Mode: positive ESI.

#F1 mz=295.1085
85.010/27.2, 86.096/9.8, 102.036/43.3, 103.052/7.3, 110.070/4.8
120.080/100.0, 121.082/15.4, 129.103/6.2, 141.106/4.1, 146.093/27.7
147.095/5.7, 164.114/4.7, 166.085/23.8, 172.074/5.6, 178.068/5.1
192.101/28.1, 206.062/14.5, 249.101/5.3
Ion C14H19N2O3S+, likely [M+H]+ of C14H18N2O3S; structure open. Likely class: Carboxylic acids and derivatives. Eluted at 234 s.
Assigned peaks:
85.010 C4H5S+
86.096 C5H12N+
102.036 C4H8NS+ loss of C10H11NO3
103.052 C8H7+ loss of C6H12N2O3S
166.085 C9H12NO2+ loss of C5H7NOS
172.074 C11H10NO+ loss of C3H9NO2S
178.068 C10H12NS+ loss of C4H7NO3
192.101 C11H14NO2+ loss of C3H5NOS
206.062 C11H12NOS+ loss of C3H7NO2
Chance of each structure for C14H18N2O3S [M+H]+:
CC1NC(C(=O)NC(Cc2ccccc2)C(=O)O)CS1 (0.20)
not listed (0.80)

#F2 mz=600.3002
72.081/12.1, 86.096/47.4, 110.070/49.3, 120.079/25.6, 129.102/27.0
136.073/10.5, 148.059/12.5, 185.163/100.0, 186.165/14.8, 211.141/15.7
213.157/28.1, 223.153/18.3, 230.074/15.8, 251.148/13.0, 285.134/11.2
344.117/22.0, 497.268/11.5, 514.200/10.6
Small ions: 86.096 C5H12N+, 72.081 C4H10N+. Eluted at 233 s.

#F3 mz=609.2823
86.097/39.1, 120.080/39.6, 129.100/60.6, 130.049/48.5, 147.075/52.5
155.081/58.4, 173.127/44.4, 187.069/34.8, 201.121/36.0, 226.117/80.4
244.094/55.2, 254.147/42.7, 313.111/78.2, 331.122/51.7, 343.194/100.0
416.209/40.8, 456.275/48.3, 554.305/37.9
Small ions: 147.075 C5H11N2O3+, 86.097 C5H12N+. Eluted at 234 s.

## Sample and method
Source given for the study: food metagenome
Acquired on: maXis
Preparation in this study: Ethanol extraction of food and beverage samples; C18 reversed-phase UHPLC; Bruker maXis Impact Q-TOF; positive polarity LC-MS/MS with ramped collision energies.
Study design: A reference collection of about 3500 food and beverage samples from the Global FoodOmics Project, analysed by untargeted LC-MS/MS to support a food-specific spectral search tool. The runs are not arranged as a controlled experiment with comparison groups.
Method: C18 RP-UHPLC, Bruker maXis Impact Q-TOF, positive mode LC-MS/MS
Extract: ethanol
Material: food and beverage
Data set: Global Foodomics dataset 3500
Accession: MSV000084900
